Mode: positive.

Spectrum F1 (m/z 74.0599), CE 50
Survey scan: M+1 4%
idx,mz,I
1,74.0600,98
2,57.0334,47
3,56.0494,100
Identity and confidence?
Ion formula C3H8NO+; adduct and structure open. Possibly formed in the source. (p = 1.00). Retention time: 628 s.
Peak formulas, by exact mass: 56.0494: C3H6N+ loss of H2O; 57.0334: C3H5O+ loss of NH3; 74.0600: precursor

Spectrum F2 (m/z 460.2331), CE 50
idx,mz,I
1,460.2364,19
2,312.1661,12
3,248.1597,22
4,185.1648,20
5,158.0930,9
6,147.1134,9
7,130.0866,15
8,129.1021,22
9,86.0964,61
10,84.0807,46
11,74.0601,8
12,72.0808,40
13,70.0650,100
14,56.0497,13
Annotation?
Ion formula probably C18H34N7O5S+. (p = 0.61) The spectrum may be mixed. Retention time: 629 s.
Peak formulas, by exact mass: 56.0497: C3H6N+; 70.0650: C4H8N+; 72.0808: C4H10N+; 74.0601: C3H8NO+; 84.0807: C5H10N+; 86.0964: C5H12N+; 129.1021: C6H13N2O+; 130.0866: C6H12NO2+; 147.1134: C6H15N2O2+; 158.0930: C6H12N3O2+; 185.1648: C10H21N2O+; 248.1597: C10H22N3O4+; 312.1661: C13H22N5O4+ loss of C5H12N2OS; 460.2364: precursor
Chance of each structure for C18H33N7O5S [M+H]+: CSCCC(N)C(=O)NCC(=O)N1CCCC1C(=O)NC(CCCNC(=N)N)C(=O)O (in silico) (0.15); not listed (0.85)

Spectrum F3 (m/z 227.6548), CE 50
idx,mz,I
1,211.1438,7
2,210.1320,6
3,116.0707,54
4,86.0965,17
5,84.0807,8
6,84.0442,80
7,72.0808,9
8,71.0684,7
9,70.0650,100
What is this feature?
Formula: undetermined. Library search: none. Retention time: 629 s.

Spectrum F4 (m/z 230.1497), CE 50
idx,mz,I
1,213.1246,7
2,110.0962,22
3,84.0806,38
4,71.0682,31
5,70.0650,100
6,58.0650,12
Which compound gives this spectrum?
Ion C10H20N3O3+, likely [M+H]+ of C10H19N3O3; structure open. (p = 0.89) The spectrum may be mixed. Retention time: 630 s.
Peak formulas, by exact mass: 58.0650: C3H8N+ loss of C7H12N2O3; 70.0650: C4H8N+ loss of C6H12N2O3; 84.0806: C5H10N+ loss of C5H10N2O3; 110.0962: C7H12N+ loss of C3H8N2O3

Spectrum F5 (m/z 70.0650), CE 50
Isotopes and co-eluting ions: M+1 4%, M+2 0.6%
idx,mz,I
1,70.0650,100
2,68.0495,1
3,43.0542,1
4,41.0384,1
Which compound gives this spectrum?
Ion formula C4H8N+; adduct and structure open. Possibly formed in the source. (p = 0.99). Retention time: 630 s.
Peak formulas, by exact mass: 41.0384: C3H5+ loss of CH3N; 43.0542: C3H7+ loss of HCN; 70.0650: precursor

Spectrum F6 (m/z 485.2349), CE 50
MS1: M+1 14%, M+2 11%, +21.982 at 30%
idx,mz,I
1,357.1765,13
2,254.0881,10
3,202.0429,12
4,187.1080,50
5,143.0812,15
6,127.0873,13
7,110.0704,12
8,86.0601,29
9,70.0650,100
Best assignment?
Ion C20H33N6O8+, likely [M+H]+ of C20H32N6O8; structure open. (p = 0.79). Retention time: 630 s.
Peak formulas, by exact mass: 70.0650: C4H8N+; 86.0601: C4H8NO+; 110.0704: C5H8N3+; 127.0873: C6H11N2O+; 143.0812: C6H11N2O2+; 187.1080: C8H15N2O3+; 254.0881: C9H12N5O4+; 357.1765: C15H25N4O6+ loss of C5H8N2O2

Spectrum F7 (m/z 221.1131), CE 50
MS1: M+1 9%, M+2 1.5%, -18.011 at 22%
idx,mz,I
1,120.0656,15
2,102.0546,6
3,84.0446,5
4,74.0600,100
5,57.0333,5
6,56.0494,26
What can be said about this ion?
Tentatively threonyl-threonine, CC(O)C(N)C(=O)NC(C(=O)O)C(C)O or a related isomer (C8H16N2O5, [M+H]+). (p = 0.67). Retention time: 631 s.
Peak formulas, by exact mass: 56.0494: C3H6N+ loss of C5H11NO5; 57.0333: C3H5O+ loss of C5H12N2O4; 74.0600: C3H8NO+ loss of C5H9NO4; 84.0446: C4H6NO+ loss of C4H11NO4; 102.0546: C4H8NO2+ loss of C4H9NO3; 120.0656: C4H10NO3+ loss of C4H7NO2
Chance of each structure for C8H16N2O5 [M+H]+: threonyl-threonine, CC(O)C(N)C(=O)NC(C(=O)O)C(C)O (0.67); CC(O)C(N)C(=O)OC(C)C(N)C(=O)O (0.03); not listed (0.30)

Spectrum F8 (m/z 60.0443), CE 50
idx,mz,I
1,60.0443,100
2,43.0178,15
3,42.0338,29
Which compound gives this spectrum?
Ion formula C2H6NO+; adduct and structure open. Possibly formed in the source. (p = 0.99). Retention time: 631 s.
Peak formulas, by exact mass: 42.0338: C2H4N+ loss of H2O; 43.0178: C2H3O+ loss of NH3; 60.0443: precursor

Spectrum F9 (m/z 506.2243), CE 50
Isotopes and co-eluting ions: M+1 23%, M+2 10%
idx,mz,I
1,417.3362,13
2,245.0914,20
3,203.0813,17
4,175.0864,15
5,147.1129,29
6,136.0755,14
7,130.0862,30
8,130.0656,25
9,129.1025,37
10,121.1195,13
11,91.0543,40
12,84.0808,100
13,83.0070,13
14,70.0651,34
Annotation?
By mass alone: 147.1129 C6H15N2O2+, 136.0755 C8H10NO+, 130.0862 C6H12NO2+, 129.1025 C6H13N2O+, 91.0543 C7H7+, 84.0808 C5H10N+, 70.0651 C4H8N+. Commonly read as 91.0543 (benzyl or tropylium), 84.0808 (lysine or pipecolate immonium), 70.0651 (proline immonium), though other structures fit. Candidate ion formulas, none certain: C23H32N5O8+ (score 0.23, explains 74%). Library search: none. Retention time: 631 s.

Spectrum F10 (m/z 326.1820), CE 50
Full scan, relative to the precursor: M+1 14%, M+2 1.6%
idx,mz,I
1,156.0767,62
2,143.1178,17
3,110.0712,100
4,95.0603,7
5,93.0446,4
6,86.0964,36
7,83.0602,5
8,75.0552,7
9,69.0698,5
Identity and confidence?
Tentatively CCC(C)C(NC(=O)CN)C(=O)NC(Cc1cnc[nH]1)C(=O)O or a related isomer (C14H23N5O4, [M+H]+). Class: Polypeptides. (p = 0.52). Retention time: 632 s.
Peak formulas, by exact mass: 69.0698: C5H9+; 75.0552: C2H7N2O+; 83.0602: C4H7N2+; 86.0964: C5H12N+; 93.0446: C5H5N2+; 95.0603: C5H7N2+; 110.0712: C5H8N3+; 143.1178: C7H15N2O+ loss of C7H9N3O3; 156.0767: C6H10N3O2+ loss of C8H14N2O2
Chance of each structure for C14H23N5O4 [M+H]+: CCC(C)C(NC(=O)CN)C(=O)NC(Cc1cnc[nH]1)C(=O)O (0.38); CC(C)CC(NC(=O)CN)C(=O)NC(Cc1cnc[nH]1)C(=O)O (0.05); not listed (0.57)

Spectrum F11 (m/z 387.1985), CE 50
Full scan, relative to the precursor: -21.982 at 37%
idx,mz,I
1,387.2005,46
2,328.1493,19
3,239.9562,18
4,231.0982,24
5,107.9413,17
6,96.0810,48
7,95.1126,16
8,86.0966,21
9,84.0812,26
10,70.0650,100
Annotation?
By mass alone: 96.0810 C6H10N+, 86.0966 C5H12N+, 70.0650 C4H8N+. Commonly read as 86.0966 (leucine or isoleucine immonium), 70.0650 (proline immonium), though other structures fit. Formula: undetermined. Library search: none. Retention time: 632 s.

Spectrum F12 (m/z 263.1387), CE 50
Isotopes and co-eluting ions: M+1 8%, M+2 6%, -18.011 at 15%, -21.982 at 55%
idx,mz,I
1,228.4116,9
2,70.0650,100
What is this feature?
Ion C14H19N2O3+, likely [M+H]+ of C14H18N2O3; structure open. A better scan would help confirm this. (p = 0.91). Retention time: 632 s.
Peak formulas, by exact mass: 70.0650: C4H8N+ loss of C10H11NO3
Chance of each structure for C14H18N2O3 [M+H]+: Prolylyphenylalanine, O=C(O)C(Cc1ccccc1)NC(=O)C1CCCN1 (0.29); not listed (0.71)

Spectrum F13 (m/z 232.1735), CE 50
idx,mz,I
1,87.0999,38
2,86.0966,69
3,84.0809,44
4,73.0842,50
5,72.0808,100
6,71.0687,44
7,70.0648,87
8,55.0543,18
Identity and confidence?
Ion C11H23N2O3+, likely [M+H]+ of C11H22N2O3; structure open. The selected precursor is its M+1 isotope peak. (p = 0.93). Retention time: 632 s.

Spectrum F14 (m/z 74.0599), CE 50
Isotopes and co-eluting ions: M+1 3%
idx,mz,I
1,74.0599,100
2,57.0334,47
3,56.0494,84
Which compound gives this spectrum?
Ion formula C3H8NO+; adduct and structure open. Possibly formed in the source. (p = 1.00). Retention time: 633 s.
Peak formulas, by exact mass: 56.0494: C3H6N+ loss of H2O; 57.0334: C3H5O+ loss of NH3; 74.0599: precursor

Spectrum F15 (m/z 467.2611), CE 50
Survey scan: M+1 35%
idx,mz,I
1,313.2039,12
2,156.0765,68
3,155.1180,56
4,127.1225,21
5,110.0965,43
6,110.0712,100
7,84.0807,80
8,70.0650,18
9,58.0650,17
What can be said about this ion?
Candidate ion formulas, none certain: C21H35N6O6+ (score 0.68, explains 100%). Top candidate: [M+H]+ of C21H34N6O6. Under C21H35N6O6+: peaks explained: 156.0765 C6H10N3O2+, 155.1180 C8H15N2O+, 127.1225 C7H15N2+, 110.0965 C7H12N+, 110.0712 C5H8N3+, 84.0807 C5H10N+, 70.0650 C4H8N+, 58.0650 C3H8N+. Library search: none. Retention time: 633 s.

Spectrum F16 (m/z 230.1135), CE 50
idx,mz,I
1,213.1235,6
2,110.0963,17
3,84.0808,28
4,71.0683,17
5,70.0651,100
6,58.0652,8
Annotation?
Tentatively prolylasparagine, NC(=O)CC(NC(=O)C1CCCN1)C(=O)O or a related isomer (C9H15N3O4, [M+H]+). (p = 0.52) The spectrum may be mixed. Retention time: 633 s.
Peak formulas, by exact mass: 58.0652: C3H8N+ loss of C6H8N2O4; 70.0651: C4H8N+ loss of C5H8N2O4; 84.0808: C5H10N+ loss of C4H6N2O4; 110.0963: C7H12N+ loss of C2H4N2O4
Chance of each structure for C9H15N3O4 [M+H]+: prolylasparagine, NC(=O)CC(NC(=O)C1CCCN1)C(=O)O (0.52); not listed (0.48)

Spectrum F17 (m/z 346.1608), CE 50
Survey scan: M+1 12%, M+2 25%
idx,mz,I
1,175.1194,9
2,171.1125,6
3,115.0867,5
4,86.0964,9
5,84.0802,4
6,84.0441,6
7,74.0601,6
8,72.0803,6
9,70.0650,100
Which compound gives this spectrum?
Tentatively Pro-Thr-Glu, CC(O)C(NC(=O)C1CCCN1)C(=O)NC(CCC(=O)O)C(=O)O or a related isomer (C14H23N3O7, [M+H]+). (p = 0.52). Retention time: 634 s.
Peak formulas, by exact mass: 70.0650: C4H8N+; 72.0803: C4H10N+; 74.0601: C3H8NO+; 84.0441: C4H6NO+; 84.0802: C5H10N+; 86.0964: C5H12N+; 115.0867: C5H11N2O+; 171.1125: C8H15N2O2+ loss of C6H9NO5
Chance of each structure for C14H23N3O7 [M+H]+: Pro-Thr-Glu, CC(O)C(NC(=O)C1CCCN1)C(=O)NC(CCC(=O)O)C(=O)O (0.19); not listed (0.81)

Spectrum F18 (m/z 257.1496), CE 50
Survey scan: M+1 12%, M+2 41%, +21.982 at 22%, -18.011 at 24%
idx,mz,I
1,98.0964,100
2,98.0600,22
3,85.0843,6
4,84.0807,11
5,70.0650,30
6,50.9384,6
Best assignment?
Ion formula probably C12H21N2O4+. (p = 0.50). Retention time: 634 s.
Peak formulas, by exact mass: 70.0650: C4H8N+ loss of C8H13NO4; 84.0807: C5H10N+ loss of C7H11NO4; 98.0600: C5H8NO+ loss of C7H13NO3; 98.0964: C6H12N+ loss of C6H9NO4

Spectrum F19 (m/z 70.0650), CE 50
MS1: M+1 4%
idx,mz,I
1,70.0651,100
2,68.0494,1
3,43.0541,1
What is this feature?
Ion formula C4H8N+; adduct and structure open. Possibly formed in the source. (p = 0.99). Retention time: 635 s.
Peak formulas, by exact mass: 43.0541: C3H7+ loss of HCN; 70.0651: precursor

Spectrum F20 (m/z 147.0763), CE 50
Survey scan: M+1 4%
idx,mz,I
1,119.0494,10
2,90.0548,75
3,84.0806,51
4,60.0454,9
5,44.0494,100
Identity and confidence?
Tentatively Glycyl-Alanine, CC(NC(=O)CN)C(=O)O or a related isomer (C5H10N2O3, [M+H]+). (p = 0.69). Retention time: 635 s.
Peak formulas, by exact mass: 44.0494: C2H6N+ loss of C3H5NO3; 90.0548: C3H8NO2+ loss of C2H3NO
Chance of each structure for C5H10N2O3 [M+H]+: Glycyl-Alanine, CC(NC(=O)CN)C(=O)O (0.69); not listed (0.31)

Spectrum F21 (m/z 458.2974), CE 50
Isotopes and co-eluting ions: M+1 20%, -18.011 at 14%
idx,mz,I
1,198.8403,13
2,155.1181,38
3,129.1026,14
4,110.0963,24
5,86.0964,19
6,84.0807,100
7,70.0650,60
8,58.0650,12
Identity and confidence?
Ion formula probably C21H40N5O6+. A better scan would help confirm this. (p = 0.83). Retention time: 635 s.
Peak formulas, by exact mass: 58.0650: C3H8N+; 70.0650: C4H8N+; 84.0807: C5H10N+; 86.0964: C5H12N+; 110.0963: C7H12N+; 129.1026: C6H13N2O+; 155.1181: C8H15N2O+

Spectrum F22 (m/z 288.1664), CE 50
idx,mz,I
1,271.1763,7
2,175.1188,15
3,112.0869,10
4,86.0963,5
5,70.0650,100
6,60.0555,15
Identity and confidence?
Ion formula probably C11H22N5O4+. (p = 0.69) The spectrum may be mixed. Retention time: 636 s.
Peak formulas, by exact mass: 70.0650: C4H8N+; 86.0963: C5H12N+; 112.0869: C5H10N3+ loss of C6H12N2O4; 175.1188: C6H15N4O2+ loss of C5H7NO2
Chance of each structure for C11H21N5O4 [M+H]+: Arginylhydroxyproline, N=C(N)NCCCC(N)C(=O)N1CC(O)CC1C(=O)O (0.13); not listed (0.87)

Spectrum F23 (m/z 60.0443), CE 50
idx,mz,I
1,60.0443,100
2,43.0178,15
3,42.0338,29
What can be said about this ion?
Ion formula C2H6NO+; adduct and structure open. Possibly formed in the source. (p = 0.99). Retention time: 637 s.
Peak formulas, by exact mass: 42.0338: C2H4N+ loss of H2O; 43.0178: C2H3O+ loss of NH3; 60.0443: precursor

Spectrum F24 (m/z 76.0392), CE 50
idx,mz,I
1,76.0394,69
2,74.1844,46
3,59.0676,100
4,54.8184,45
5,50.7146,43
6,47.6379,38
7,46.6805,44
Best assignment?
Ion formula probably C2H6NO2+. A better scan would help confirm this. Some main peaks are unassigned, so the spectrum may be mixed. Retention time: 637 s.

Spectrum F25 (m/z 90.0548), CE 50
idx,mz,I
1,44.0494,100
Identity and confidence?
Ion formula C3H8NO2+; adduct and structure open. Possibly formed in the source. (p = 1.00). Retention time: 637 s.
Peak formulas, by exact mass: 44.0494: C2H6N+ loss of CH2O2

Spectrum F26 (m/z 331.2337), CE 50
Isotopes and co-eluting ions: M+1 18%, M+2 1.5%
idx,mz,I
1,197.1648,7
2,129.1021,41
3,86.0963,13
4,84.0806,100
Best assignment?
Tentatively Lys-Ala-Leu, CC(C)CC(NC(=O)C(C)NC(=O)C(N)CCCCN)C(=O)O or a related isomer (C15H30N4O4, [M+H]+). (p = 0.52). Retention time: 638 s.
Peak formulas, by exact mass: 84.0806: C5H10N+; 86.0963: C5H12N+; 129.1021: C6H13N2O+; 197.1648: C11H21N2O+ loss of C4H10N2O3
Chance of each structure for C15H30N4O4 [M+H]+: Lys-Ala-Ile, CCC(C)C(NC(=O)C(C)NC(=O)C(N)CCCCN)C(=O)O (0.30); Lys-Ala-Leu, CC(C)CC(NC(=O)C(C)NC(=O)C(N)CCCCN)C(=O)O (0.12); Lys-Ile-Ala, CCC(C)C(NC(=O)C(N)CCCCN)C(=O)NC(C)C(=O)O (0.05); not listed (0.53)

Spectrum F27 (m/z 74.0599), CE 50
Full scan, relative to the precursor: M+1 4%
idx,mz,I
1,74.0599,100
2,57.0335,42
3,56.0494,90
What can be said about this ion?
Ion formula C3H8NO+; adduct and structure open. Possibly formed in the source. (p = 1.00). Retention time: 639 s.
Peak formulas, by exact mass: 56.0494: C3H6N+ loss of H2O; 57.0335: C3H5O+ loss of NH3; 74.0599: precursor

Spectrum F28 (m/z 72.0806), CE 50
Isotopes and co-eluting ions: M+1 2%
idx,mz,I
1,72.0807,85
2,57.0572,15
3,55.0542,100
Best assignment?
Ion formula C4H10N+; adduct and structure open. Possibly formed in the source. (p = 1.00). Retention time: 639 s.
Peak formulas, by exact mass: 55.0542: C4H7+ loss of NH3; 72.0807: precursor

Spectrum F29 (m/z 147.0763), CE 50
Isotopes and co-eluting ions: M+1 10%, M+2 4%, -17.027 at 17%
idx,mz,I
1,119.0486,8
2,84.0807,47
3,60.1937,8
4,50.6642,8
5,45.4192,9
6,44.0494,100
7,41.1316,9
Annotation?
Ion C5H11N2O3+, likely [M+H]+ of C5H10N2O3; structure open. (p = 0.71). Retention time: 639 s.
Peak formulas, by exact mass: 44.0494: C2H6N+ loss of C3H5NO3

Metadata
Species: Escherichia coli
Instrument: Thermo Orbitrap Exploris 240
Dose: 4x MIC
Material: culture supernatant
Strain: clinical isolate
Time: 0 h
Project: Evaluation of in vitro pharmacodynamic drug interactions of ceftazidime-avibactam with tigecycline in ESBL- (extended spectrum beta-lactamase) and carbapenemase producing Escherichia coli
